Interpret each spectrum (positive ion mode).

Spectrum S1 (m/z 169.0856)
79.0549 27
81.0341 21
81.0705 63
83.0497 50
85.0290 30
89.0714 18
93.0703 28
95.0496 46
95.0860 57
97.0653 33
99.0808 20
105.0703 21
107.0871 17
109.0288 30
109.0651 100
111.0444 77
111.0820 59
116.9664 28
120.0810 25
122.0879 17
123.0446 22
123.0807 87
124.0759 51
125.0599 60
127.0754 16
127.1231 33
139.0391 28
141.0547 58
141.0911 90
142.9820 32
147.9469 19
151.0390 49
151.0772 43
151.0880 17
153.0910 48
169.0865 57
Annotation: Mass differences fit CO to 141.0911, C2H4 to 141.0547, C2H4O2 to 109.0651, C2H2O3 to 95.0860. Small ions: 141.0911 C8H13O2+, 141.0547 C7H9O3+, 139.0391 C7H7O3+, 127.0754 C7H11O2+, 125.0599 C7H9O2+, 124.0759 C7H10NO+, 123.0446 C7H7O2+, 120.0810 C8H10N+, 111.0444 C6H7O2+, 109.0651 C7H9O+, 109.0288 C6H5O2+, 105.0703 C8H9+, 99.0808 C6H11O+, 97.0653 C6H9O+, 95.0860 C7H11+, 95.0496 C6H7O+, 93.0703 C7H9+, 89.0714 C3H9N2O+, 85.0290 C4H5O2+, 83.0497 C5H7O+, 81.0705 C6H9+, 81.0341 C5H5O+, 79.0549 C6H7+. Possible markers: 120.0810 (phenylalanine immonium). Elutes at 43 s.

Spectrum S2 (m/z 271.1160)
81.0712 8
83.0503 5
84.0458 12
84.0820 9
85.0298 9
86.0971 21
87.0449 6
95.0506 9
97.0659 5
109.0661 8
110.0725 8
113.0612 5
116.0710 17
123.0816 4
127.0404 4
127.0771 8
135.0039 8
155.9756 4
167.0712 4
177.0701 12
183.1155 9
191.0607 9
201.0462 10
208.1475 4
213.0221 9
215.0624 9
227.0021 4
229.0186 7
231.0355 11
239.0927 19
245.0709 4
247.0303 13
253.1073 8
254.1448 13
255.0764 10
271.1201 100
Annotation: Small ions: 116.0710 C5H10NO2+, 87.0449 C4H7O2+, 86.0971 C5H12N+. Possible markers: 86.0971 (leucine or isoleucine immonium). Elutes at 43 s.

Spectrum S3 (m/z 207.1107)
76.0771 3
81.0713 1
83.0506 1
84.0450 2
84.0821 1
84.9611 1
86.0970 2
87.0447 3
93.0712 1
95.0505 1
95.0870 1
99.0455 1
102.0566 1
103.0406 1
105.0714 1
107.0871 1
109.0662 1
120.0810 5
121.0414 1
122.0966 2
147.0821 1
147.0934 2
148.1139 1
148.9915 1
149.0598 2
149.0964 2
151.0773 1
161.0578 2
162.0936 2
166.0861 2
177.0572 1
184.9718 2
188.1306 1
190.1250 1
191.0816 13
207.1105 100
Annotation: Ion formula C9H16N2NaO2+; adduct and structure open. This ion alone may not settle the call. Elutes at 43 s.

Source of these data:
Source given for the study: Homo sapiens
MS platform: Q Exactive
Preparation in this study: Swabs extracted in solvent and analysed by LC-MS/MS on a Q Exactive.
Sample metadata: material: car surface swab; area: passenger
Project: MS Group 3 through 3
Accession: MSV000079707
